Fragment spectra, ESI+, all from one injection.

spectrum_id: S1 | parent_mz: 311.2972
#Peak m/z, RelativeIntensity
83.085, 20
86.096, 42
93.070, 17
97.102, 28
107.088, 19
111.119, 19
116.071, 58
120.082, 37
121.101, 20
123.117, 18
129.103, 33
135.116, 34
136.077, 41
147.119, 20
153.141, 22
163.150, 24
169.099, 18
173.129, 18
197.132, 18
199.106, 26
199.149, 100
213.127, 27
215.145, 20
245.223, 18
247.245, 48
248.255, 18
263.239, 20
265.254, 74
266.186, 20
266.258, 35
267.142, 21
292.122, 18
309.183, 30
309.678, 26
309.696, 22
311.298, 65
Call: Precursor loses C2H6O to 265.254. Small ions: 111.119 C8H15+, 97.102 C7H13+, 86.096 C5H12N+, 83.085 C6H11+. No confident formula. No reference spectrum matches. Retention 2.1 min.

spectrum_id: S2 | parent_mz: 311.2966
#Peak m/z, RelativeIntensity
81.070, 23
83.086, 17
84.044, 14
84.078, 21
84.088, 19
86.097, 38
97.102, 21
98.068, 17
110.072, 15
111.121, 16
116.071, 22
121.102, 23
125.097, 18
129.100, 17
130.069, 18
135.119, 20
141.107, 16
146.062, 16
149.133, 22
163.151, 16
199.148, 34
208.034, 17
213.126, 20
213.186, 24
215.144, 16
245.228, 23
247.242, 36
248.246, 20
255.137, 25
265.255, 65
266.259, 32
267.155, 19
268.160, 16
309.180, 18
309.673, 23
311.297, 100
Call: Precursor loses C2H6O to 265.255. Small ions: 97.102 C7H13+, 86.097 C5H12N+, 83.086 C6H11+. No confident formula. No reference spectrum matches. Retention 2.1 min.

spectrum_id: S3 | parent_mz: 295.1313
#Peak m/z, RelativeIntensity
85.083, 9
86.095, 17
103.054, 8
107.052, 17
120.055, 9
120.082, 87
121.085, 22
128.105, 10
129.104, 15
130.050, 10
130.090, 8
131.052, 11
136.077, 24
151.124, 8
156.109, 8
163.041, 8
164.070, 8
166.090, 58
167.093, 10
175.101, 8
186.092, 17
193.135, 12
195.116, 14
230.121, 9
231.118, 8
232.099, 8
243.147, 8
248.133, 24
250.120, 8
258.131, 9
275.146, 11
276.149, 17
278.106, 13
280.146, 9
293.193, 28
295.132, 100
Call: Tentatively Glutamylphenylalanine, NC(CCC(=O)NC(Cc1ccccc1)C(=O)O)C(=O)O (C14H18N2O5, [M+H]+). Retention 2.1 min.

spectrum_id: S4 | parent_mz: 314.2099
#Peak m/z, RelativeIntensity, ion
84.079, 16, C5H10N+
86.096, 34, C5H12N+
102.092, 16, C5H12NO+
116.073, 89, C5H10NO2+
120.082, 15, C8H10N+
123.120, 12, 
129.102, 19, C6H13N2O+
132.103, 9, C6H14NO2+
144.104, 11, C7H14NO2+
147.118, 7, C11H15+
153.138, 10, C9H17N2+
154.063, 8, C6H8N3O2+
156.111, 8, 
171.153, 21, 
172.137, 10, 
172.148, 9, 
173.132, 21, C13H17+
190.086, 8, 
199.107, 10, C9H15N2O3+
199.147, 100, C10H19N2O2+
199.189, 9, 
200.146, 24, C14H18N+
201.126, 18, 
209.133, 9, 
215.141, 41, C10H19N2O3+ (C5H9NO lost)
227.180, 15, 
239.098, 7, 
254.155, 7, 
257.147, 9, 
267.145, 10, 
279.097, 8, 
285.280, 12, 
312.157, 10, 
312.192, 24, 
312.667, 10, 
314.210, 77, C15H28N3O4+ (precursor)
Call: Ion formula probably C15H28N3O4+. This scan alone may not settle the call. Retention 2.1 min.

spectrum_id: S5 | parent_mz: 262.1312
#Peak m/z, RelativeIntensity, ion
84.080, 24, C5H10N+
86.096, 77, C5H12N+
88.040, 13, C3H6NO2+
100.077, 10, C5H10NO+
104.054, 31, 
116.070, 71, C5H10NO2+
118.088, 11, C5H12NO2+
120.082, 98, C8H10N+
128.107, 12, C7H14NO+
129.102, 10, 
130.056, 22, 
130.088, 100, C6H12NO2+
131.051, 21, C9H7O+
131.092, 24, 
132.103, 79, C6H14NO2+
138.095, 11, 
163.112, 15, 
166.089, 13, 
173.096, 10, 
175.086, 22, 
175.124, 12, 
182.156, 11, 
184.135, 32, C10H18NO2+ (CH2O4 lost)
186.056, 11, 
202.142, 19, 
215.136, 11, 
222.121, 11, 
226.147, 21, 
231.124, 19, 
243.157, 12, 
244.073, 11, 
245.130, 11, 
246.128, 12, 
247.132, 12, 
260.192, 11, 
262.134, 27, 
Call: Ion formula probably C11H20NO6+. This spectrum alone may not be enough to confirm it. Retention 2.2 min.

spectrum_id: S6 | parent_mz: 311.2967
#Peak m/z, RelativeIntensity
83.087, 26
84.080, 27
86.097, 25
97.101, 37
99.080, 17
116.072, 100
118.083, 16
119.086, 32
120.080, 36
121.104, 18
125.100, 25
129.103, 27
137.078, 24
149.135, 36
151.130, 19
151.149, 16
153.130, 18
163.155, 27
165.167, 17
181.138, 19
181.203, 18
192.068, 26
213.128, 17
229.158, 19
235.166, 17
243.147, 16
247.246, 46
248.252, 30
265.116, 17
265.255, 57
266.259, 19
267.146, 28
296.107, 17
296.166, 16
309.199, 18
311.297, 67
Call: Precursor loses C2H6O to 265.255. Small ions: 153.130 C10H17O+, 97.101 C7H13+, 86.097 C5H12N+, 84.080 C5H10N+, 83.087 C6H11+. No confident formula. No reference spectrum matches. Retention 2.2 min.

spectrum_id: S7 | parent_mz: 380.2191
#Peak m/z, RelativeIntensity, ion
84.045, 7, C4H6NO+
86.097, 16, C5H12N+
110.068, 6, 
116.074, 6, 
118.086, 5, C5H12NO2+
120.084, 16, 
133.078, 6, C8H9N2+
144.081, 9, C10H10N+
153.103, 6, C8H13N2O+
154.076, 6, 
155.080, 5, 
166.086, 8, C9H12NO2+
170.096, 6, C12H12N+
185.098, 8, C13H13O+
187.147, 8, C9H19N2O2+
213.124, 7, C10H17N2O3+
215.133, 6, 
228.120, 5, 
229.118, 6, C10H17N2O4+
230.112, 10, 
231.114, 34, C13H15N2O2+
232.106, 6, 
243.135, 7, C11H19N2O4+
245.130, 13, C14H17N2O2+
279.130, 6, 
280.126, 12, 
281.111, 6, 
295.164, 7, C15H23N2O4+ (C4H7NO lost)
303.135, 16, C16H19N2O4+ (C3H11NO lost)
321.144, 11, C16H21N2O5+ (C3H9N lost)
372.203, 6, 
378.118, 7, 
378.169, 24, 
378.207, 20, 
378.243, 6, 
380.219, 100, C19H30N3O5+ (precursor)
Call: Ion formula probably C19H30N3O5+. This scan alone may not settle the call. Retention 2.2 min.
Structure candidates for C19H29N3O5 [M+H]+, most likely first: Leu-Phe-Thr, CC(C)CC(N)C(=O)NC(Cc1ccccc1)C(=O)NC(C(=O)O)C(C)O (0.05) | Phe-Ile-Thr, CCC(C)C(NC(=O)C(N)Cc1ccccc1)C(=O)NC(C(=O)O)C(C)O (0.04) | Phe-Leu-Thr, CC(C)CC(NC(=O)C(N)Cc1ccccc1)C(=O)NC(C(=O)O)C(C)O (0.04) | none of these (0.87)

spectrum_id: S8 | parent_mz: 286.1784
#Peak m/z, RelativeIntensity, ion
84.081, 24, C5H10N+
86.097, 59, C5H12N+
87.100, 9, 
95.061, 10, C5H7N2+
96.066, 9, 
116.071, 100, C5H10NO2+
129.105, 68, C6H13N2O+
136.079, 9, 
143.120, 78, C7H15N2O+
147.113, 12, C6H15N2O2+
153.142, 11, 
154.124, 11, C9H16NO+
171.114, 29, C8H15N2O2+
181.130, 12, 
182.149, 10, 
215.138, 11, 
225.161, 23, C12H21N2O2+ (CH3NO2 lost)
226.128, 11, 
229.159, 21, 
237.114, 12, 
238.085, 10, 
240.142, 13, 
242.135, 9, 
247.002, 10, 
253.154, 11, 
257.250, 21, 
267.174, 15, 
271.161, 13, 
277.691, 9, 
282.167, 11, 
284.204, 13, 
286.180, 22, C13H24N3O4+ (precursor)
Call: Ion formula probably C13H24N3O4+. Likely class: Carboxylic acids and derivatives. Retention 2.2 min.
Structure candidates for C13H23N3O4 [M+H]+, most likely first: Gly-Leu-Pro, CC(C)CC(NC(=O)CN)C(=O)N1CCCC1C(=O)O (0.19) | CC(C)CC(N)C(=O)NCC(=O)N1CCCC1C(=O)O (0.14) | Gly-Ile-Pro, CCC(C)C(NC(=O)CN)C(=O)N1CCCC1C(=O)O (0.09) | Ile-Gly-Pro, CCC(C)C(N)C(=O)NCC(=O)N1CCCC1C(=O)O (0.08) | Ala-Val-Pro, CC(N)C(=O)NC(C(=O)N1CCCC1C(=O)O)C(C)C (0.05) | none of these (0.45)

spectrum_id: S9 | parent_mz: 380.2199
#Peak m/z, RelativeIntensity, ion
86.095, 12, C5H12N+
110.067, 10, 
116.071, 18, C5H10NO2+
120.079, 15, 
130.069, 7, 
136.076, 14, C8H10NO+
138.059, 8, 
139.051, 12, C6H7N2O2+
148.066, 9, 
154.073, 13, C4H12NO5+
161.074, 7, 
173.099, 10, C12H13O+
173.133, 8, C13H17+
193.140, 8, 
199.145, 10, C10H19N2O2+
201.139, 10, C13H17N2+
213.087, 8, C9H13N2O4+
215.136, 8, 
230.114, 14, C9H16N3O4+
231.115, 24, C13H15N2O2+
232.107, 8, 
235.113, 8, C17H15O+
245.130, 8, C14H17N2O2+
260.096, 13, 
261.094, 13, 
263.100, 8, 
279.136, 9, C14H19N2O4+
294.075, 10, 
295.169, 8, C15H23N2O4+ (C4H7NO lost)
303.137, 23, C16H19N2O4+ (C3H11NO lost)
321.145, 18, C16H21N2O5+ (C3H9N lost)
324.206, 9, 
335.165, 7, C17H23N2O5+ (C2H7N lost)
361.183, 7, 
378.174, 36, 
380.219, 100, C19H30N3O5+ (precursor)
Call: Ion formula probably C19H30N3O5+. This scan alone may not settle the call. Retention 2.1 min.
Structure candidates for C19H29N3O5 [M+H]+, most likely first: Tyr-Val-Val, CC(C)C(NC(=O)C(NC(=O)C(N)Cc1ccc(O)cc1)C(C)C)C(=O)O (0.04) | Phe-Ile-Thr, CCC(C)C(NC(=O)C(N)Cc1ccccc1)C(=O)NC(C(=O)O)C(C)O (0.04) | Val-tyr-val, CC(C)C(N)C(=O)NC(Cc1ccc(O)cc1)C(=O)NC(C(=O)O)C(C)C (0.03) | none of these (0.89)

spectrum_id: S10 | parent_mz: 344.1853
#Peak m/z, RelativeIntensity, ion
81.046, 15, C4H5N2+
86.096, 85, C5H12N+
87.099, 15, 
102.056, 14, C4H8NO2+
110.072, 20, C5H8N3+
114.054, 24, C5H8NO2+
116.070, 16, C5H10NO2+
120.081, 14, C8H10N+
127.089, 20, 
129.104, 34, C6H13N2O+
131.118, 18, C6H15N2O+
155.082, 26, C7H11N2O2+
177.063, 19, 
181.098, 43, C9H13N2O2+
183.150, 14, C10H19N2O+
188.077, 16, 
197.129, 19, C10H17N2O2+
199.179, 19, 
209.098, 29, 
211.110, 14, C10H15N2O3+
213.094, 20, C14H13O2+
213.162, 14, C11H21N2O2+
215.143, 27, 
225.127, 18, 
227.178, 47, C12H23N2O2+
228.140, 20, 
229.156, 21, C11H21N2O3+
280.167, 24, C14H22N3O3+ (CH2O2 + H2O lost)
287.159, 15, C13H23N2O5+ (C2H3NO lost)
308.166, 17, C15H22N3O4+ (2 H2O lost)
324.197, 14, 
326.169, 30, 
338.185, 15, 
342.162, 28, 
342.212, 39, 
344.184, 100, C15H26N3O6+ (precursor)
Call: Ion formula probably C15H26N3O6+. This scan alone may not settle the call. Retention 2.1 min.

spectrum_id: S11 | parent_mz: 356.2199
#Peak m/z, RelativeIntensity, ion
84.046, 5, C4H6NO+
84.081, 2, C5H10N+
86.097, 2, C5H12N+
110.072, 11, C5H8N3+
116.071, 5, C5H10NO2+
128.071, 3, C6H10NO2+
129.100, 2, 
130.087, 3, C6H12NO2+
141.104, 3, C7H13N2O+
156.079, 9, 
157.080, 2, 
173.133, 3, C13H17+
175.119, 2, 
183.116, 2, C9H15N2O2+
197.133, 2, C15H17+
199.109, 2, C9H15N2O3+
223.114, 2, C16H15O+
226.119, 2, C10H16N3O3+
227.101, 2, C10H15N2O4+
228.132, 2, 
242.151, 3, C11H20N3O3+
243.135, 4, C11H19N2O4+
296.205, 2, 
310.214, 17, C16H28N3O3+ (CH2O2 lost)
311.212, 2, 
313.179, 2, C15H25N2O5+ (C2H5N lost)
336.190, 2, 
337.141, 3, 
338.193, 2, 
340.186, 3, C16H26N3O5+ (CH4 lost)
341.206, 3, 
345.216, 2, 
348.177, 2, 
354.157, 3, 
354.199, 3, 
356.219, 100, C17H30N3O5+ (precursor)
Call: Ion formula probably C17H30N3O5+. This scan alone may not settle the call. Retention 2.1 min.

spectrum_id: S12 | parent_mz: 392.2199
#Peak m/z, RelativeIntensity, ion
84.045, 8, C4H6NO+
84.082, 11, C5H10N+
86.098, 7, C5H12N+
116.072, 13, C5H10NO2+
120.081, 19, C8H10N+
126.092, 6, C7H12NO+
129.103, 8, C6H13N2O+
130.052, 7, C5H8NO3+
130.086, 8, C6H12NO2+
136.077, 33, C8H10NO+
147.047, 10, 
159.095, 7, 
170.084, 6, 
183.083, 6, C13H11O+
198.103, 8, C12H12N3+
201.124, 7, C9H17N2O3+
230.146, 7, 
232.136, 13, C14H18NO2+
244.130, 12, C10H18N3O4+
245.117, 19, 
249.129, 8, C18H17O+
249.163, 18, 
260.132, 31, C15H18NO3+
261.147, 11, 
262.133, 6, 
277.118, 7, C14H17N2O4+
277.155, 68, C15H21N2O3+
279.131, 7, 
342.169, 7, 
355.183, 16, 
372.162, 7, 
374.197, 8, 
381.204, 7, 
390.212, 27, 
390.714, 11, 
392.220, 100, C20H30N3O5+ (precursor)
Call: Ion formula probably C20H30N3O5+. This scan alone may not settle the call. Retention 2.1 min.
Structure candidates for C20H29N3O5 [M+H]+, most likely first: Leu-Tyr-Pro, CC(C)CC(N)C(=O)NC(Cc1ccc(O)cc1)C(=O)N1CCCC1C(=O)O (0.11) | Tyr-Leu-Pro, CC(C)CC(NC(=O)C(N)Cc1ccc(O)cc1)C(=O)N1CCCC1C(=O)O (0.10) | Tyr-Ile-Pro, CCC(C)C(NC(=O)C(N)Cc1ccc(O)cc1)C(=O)N1CCCC1C(=O)O (0.09) | Ile-Tyr-Pro, CCC(C)C(N)C(=O)NC(Cc1ccc(O)cc1)C(=O)N1CCCC1C(=O)O (0.07) | none of these (0.63)

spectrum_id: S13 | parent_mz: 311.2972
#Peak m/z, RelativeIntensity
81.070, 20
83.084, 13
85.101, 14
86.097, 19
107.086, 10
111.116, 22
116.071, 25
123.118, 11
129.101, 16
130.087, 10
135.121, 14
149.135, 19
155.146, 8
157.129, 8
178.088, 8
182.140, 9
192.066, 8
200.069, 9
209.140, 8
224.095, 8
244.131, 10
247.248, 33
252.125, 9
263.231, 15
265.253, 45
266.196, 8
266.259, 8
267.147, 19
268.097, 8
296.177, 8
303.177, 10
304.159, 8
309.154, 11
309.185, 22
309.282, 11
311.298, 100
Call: Precursor loses C2H6O to 265.253. Small ions: 155.146 C10H19O+, 123.118 C9H15+, 111.116 C8H15+, 86.097 C5H12N+, 85.101 C6H13+. No confident formula. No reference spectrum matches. Retention 2.2 min.

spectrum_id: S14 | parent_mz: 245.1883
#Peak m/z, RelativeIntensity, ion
79.052, 2, 
84.081, 5, C5H10N+
86.097, 48, C5H12N+
87.095, 2, 
91.055, 3, C7H7+
98.063, 2, 
102.039, 3, 
114.091, 17, C6H12NO+
115.088, 3, C5H11N2O+
116.069, 5, 
120.081, 4, C8H10N+
121.088, 4, C5H13O3+
129.106, 5, 
132.084, 4, 
132.104, 13, C6H14NO2+
141.111, 4, 
148.970, 2, 
170.116, 2, 
183.120, 4, 
184.070, 2, 
184.138, 4, 
187.100, 5, 
187.146, 2, 
193.015, 2, 
198.034, 2, 
198.134, 3, 
201.143, 3, 
203.131, 2, 
206.785, 2, 
215.131, 2, 
224.147, 4, 
228.162, 10, C12H22NO3+ (NH3 lost)
245.187, 100, C12H25N2O3+ (precursor)
Call: Likely formula C12H24N2O3 ([M+H]+, ion C12H25N2O3+). Likely class: Carboxylic acids and derivatives. Retention 2.1 min.

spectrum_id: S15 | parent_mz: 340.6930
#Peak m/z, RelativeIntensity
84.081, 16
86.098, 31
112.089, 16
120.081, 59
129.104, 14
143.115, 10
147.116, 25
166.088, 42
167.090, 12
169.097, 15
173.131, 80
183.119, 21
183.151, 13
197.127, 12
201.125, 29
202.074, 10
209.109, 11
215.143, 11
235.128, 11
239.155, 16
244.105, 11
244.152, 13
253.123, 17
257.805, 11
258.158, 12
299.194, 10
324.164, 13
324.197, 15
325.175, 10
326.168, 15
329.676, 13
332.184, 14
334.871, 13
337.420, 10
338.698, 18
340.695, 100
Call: Small ions: 86.098 C5H12N+, 84.081 C5H10N+. No confident formula. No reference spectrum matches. Retention 2.2 min.

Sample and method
Source: Mus musculus
Acquired on: maXis
Preparation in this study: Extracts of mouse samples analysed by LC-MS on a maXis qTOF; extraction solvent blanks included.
Sample metadata: genotype: Cd8a knockout; model: MUP-uPA
Project: Steatohepatitis progresses to cancer via immunosuppression of HCC
